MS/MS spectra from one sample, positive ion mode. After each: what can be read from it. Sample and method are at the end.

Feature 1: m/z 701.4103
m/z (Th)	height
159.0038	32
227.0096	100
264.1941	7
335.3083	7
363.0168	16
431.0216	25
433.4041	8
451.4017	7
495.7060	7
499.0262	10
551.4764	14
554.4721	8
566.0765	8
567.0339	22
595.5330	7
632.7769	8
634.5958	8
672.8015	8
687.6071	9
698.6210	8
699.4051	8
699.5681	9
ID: Tentative composition C42H63KO4P+. This ion alone may not settle the call. Elutes at 11.8 min.

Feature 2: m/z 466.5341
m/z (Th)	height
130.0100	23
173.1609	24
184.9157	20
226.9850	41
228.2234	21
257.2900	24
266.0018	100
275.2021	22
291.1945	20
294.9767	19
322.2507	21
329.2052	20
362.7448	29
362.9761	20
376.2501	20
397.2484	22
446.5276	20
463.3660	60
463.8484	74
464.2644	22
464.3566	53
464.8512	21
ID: Tentative composition C32H68N+. This scan alone may not settle the call. Some main peaks are unassigned, so the spectrum may be mixed. Elutes at 11.8 min.

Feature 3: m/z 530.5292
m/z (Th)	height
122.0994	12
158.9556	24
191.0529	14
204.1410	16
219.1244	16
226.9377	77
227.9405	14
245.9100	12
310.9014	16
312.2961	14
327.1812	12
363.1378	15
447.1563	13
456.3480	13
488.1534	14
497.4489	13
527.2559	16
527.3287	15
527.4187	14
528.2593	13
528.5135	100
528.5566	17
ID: Tentative composition C34H69NNaO+. This ion alone may not settle the call. Elutes at 11.9 min.

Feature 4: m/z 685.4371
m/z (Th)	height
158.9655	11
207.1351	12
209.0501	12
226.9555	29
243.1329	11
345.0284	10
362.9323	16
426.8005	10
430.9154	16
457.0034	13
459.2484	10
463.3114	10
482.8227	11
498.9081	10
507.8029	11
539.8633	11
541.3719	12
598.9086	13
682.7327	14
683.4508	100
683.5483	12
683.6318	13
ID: Composition C42H63NaO4P+; not identified further. This ion alone may not settle the call. Elutes at 11.9 min.

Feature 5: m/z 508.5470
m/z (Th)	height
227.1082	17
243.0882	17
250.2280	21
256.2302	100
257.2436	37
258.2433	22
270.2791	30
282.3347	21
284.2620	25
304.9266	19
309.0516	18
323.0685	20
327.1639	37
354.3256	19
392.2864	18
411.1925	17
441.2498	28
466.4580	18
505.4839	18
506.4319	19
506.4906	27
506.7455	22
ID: Tentative composition C34H70NO+. This scan alone may not settle the call. Elutes at 12.0 min.

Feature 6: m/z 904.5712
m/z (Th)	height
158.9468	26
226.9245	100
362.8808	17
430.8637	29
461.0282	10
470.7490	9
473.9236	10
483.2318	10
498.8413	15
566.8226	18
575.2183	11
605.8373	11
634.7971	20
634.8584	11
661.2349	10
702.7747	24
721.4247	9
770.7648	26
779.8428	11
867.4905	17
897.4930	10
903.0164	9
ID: Tentative composition C55H75N4O7+. The selected precursor is its M+1 isotope peak. Elutes at 12.2 min.

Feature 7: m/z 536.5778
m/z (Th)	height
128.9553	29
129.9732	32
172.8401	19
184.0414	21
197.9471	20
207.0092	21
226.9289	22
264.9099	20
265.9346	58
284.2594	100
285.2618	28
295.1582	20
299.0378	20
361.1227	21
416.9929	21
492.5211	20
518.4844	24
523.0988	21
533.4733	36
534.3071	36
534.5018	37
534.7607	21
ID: Tentative composition C36H74NO+. This scan alone may not settle the call. Elutes at 12.2 min.

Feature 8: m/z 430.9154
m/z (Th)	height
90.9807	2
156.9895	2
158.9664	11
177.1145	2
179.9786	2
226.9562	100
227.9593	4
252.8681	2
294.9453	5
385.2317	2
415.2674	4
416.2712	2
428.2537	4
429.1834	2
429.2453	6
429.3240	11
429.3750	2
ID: Likely inorganic or metal-containing ion. Confidence 0.80. Elutes at 12.5 min.

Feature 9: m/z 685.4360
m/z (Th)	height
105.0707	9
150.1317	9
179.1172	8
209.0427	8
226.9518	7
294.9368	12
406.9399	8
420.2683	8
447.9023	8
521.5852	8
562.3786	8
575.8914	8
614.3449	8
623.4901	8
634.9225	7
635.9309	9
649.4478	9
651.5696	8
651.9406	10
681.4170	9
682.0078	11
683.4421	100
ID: Tentative composition C42H63NaO4P+. This ion alone may not settle the call. Some main peaks are unassigned, so the spectrum may be mixed. Elutes at 12.5 min.

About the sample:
Sample origin: Cyanobacteria
Acquired on: maXis
Preparation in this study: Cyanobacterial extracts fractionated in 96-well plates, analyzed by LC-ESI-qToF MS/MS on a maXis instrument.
Method: LC-ESI-qToF MS/MS, maXis
Title: Cyanobacteria
Repository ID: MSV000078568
